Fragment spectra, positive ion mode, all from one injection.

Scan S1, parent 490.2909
(234.1462 999) [C14H20NO2+] / (116.0658 212) / (235.1503 164) / (86.0921 155) / (262.1392 127) [C15H20NO3+] / (429.2361 71) [C24H33N2O5+ loss of C2H7NO] / (229.1510 63) [C11H21N2O3+] / (236.1494 36) / (216.1340 34) / (465.2507 32) / (234.1155 29) / (159.1094 26) / (263.1350 25) / (161.0949 25) / (345.2070 24) / (228.0943 22) / (271.1257 21) / (411.2128 21)
Call: Ion C26H40N3O6+, likely [M+H]+ of C26H39N3O6; structure open. A better scan would help confirm this. It comes off at 5.0 min.

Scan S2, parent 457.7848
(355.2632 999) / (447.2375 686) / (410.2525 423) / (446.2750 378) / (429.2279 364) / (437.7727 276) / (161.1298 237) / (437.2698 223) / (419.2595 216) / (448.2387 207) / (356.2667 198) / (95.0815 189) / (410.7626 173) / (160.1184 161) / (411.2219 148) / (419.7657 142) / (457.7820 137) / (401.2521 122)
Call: Formula: undetermined. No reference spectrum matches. It comes off at 5.1 min.

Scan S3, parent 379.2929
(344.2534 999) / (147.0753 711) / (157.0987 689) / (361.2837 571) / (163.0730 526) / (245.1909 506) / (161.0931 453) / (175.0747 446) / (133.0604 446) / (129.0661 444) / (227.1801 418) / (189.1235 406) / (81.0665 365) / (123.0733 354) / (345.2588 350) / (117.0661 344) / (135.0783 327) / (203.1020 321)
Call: Neutral losses: H2O + NH3 to 344.2534. Formula: undetermined. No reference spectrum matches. It comes off at 5.1 min.

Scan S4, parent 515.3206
(259.1785 999) [C16H23N2O+] / (146.0928 249) / (287.1721 165) [C17H23N2O2+] / (260.1787 156) / (112.1070 144) / (466.2525 66) / (116.0716 58) / (512.2869 53) / (288.1787 49) [C14H26NO5+] / (131.0618 44) / (255.0560 38) / (303.1721 38) / (231.1747 38) / (386.2145 37) / (465.2428 36) / (189.1150 35) / (433.2192 35) / (468.2415 34)
Call: Ion C28H43N4O5+, likely [M+H]+ of C28H42N4O5; structure open. Class: Carboxylic acids and derivatives. A better scan would help confirm this. It comes off at 5.1 min.

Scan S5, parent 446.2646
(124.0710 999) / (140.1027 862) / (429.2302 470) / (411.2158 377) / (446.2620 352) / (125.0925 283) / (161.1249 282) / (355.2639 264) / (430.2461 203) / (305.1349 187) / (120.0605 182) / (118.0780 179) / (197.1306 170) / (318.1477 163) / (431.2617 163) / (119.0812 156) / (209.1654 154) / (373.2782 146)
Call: Ion formula probably C24H36N3O5+. It comes off at 5.1 min.

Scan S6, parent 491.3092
(255.1688 999) [C13H23N2O3+] / (447.2427 842) [C24H35N2O6+ loss of C3H8] / (465.2492 573) / (183.1814 450) / (327.1908 449) [C21H27O3+ loss of C6H16N2O3] / (473.2999 423) / (360.2140 315) [C21H30NO4+ loss of C6H13NO2] / (128.1028 312) / (210.1454 296) [C12H20NO2+] / (428.2765 283) [C26H38NO4+ loss of CH5NO2] / (429.2314 276) [C24H33N2O5+ loss of C3H10O] / (404.2248 269) [C22H32N2O5+•] / (304.1496 263) [C17H22NO4+ loss of C10H21NO2] / (405.2335 241) [C22H33N2O5+ loss of C5H10O] / (130.0811 235) / (410.2668 228) [C26H36NO3+ loss of CH7NO3] / (257.1155 221) [C16H17O3+] / (445.3005 208) [C26H41N2O4+ loss of CH2O2]
Call: Ion formula probably C27H43N2O6+. It comes off at 5.1 min.
Possible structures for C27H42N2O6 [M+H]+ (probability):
  0.14 CC12CCC(=O)C=C1CCC1C2C(O)CC2(C)C1CCC2(O)C(=O)COC(=O)C(N)CCCCN
  0.86 none of these

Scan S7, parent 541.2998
(138.0879 999) [C6H10N4+•] / (251.1709 830) [C14H23N2O2+] / (279.1685 669) [C15H23N2O3+] / (207.1479 321) [C12H19N2O+] / (426.2352 300) [C24H32N3O4+ loss of C5H9NO2] / (263.1378 257) [C14H19N2O3+] / (252.1759 233) / (285.1608 196) [C22H21+] / (116.0680 194) / (264.1382 191) / (235.1375 188) [C8H19N4O4+] / (280.1737 149) / (163.0726 135) [C10H11O2+] / (261.1513 132) [C10H21N4O4+] / (140.1051 112) [C8H14NO+] / (203.1061 112) / (313.0770 106) [C16H13N2O5+] / (382.2047 106) [C19H30N2O6+•]
Call: Ion formula probably C29H41N4O6+. A better scan would help confirm this. It comes off at 5.2 min.

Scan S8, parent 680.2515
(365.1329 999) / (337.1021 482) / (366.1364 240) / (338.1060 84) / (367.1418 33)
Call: Formula candidates: C25H47NO18P+ (100% of fragment height). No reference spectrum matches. It comes off at 5.2 min.

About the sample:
Organism or sample type: Mus musculus
Instrument: maXis
Run details: material: feces; strain: C57BL/6NHsd
Data set: Letrozole Treated Mice Fecal Metabolome
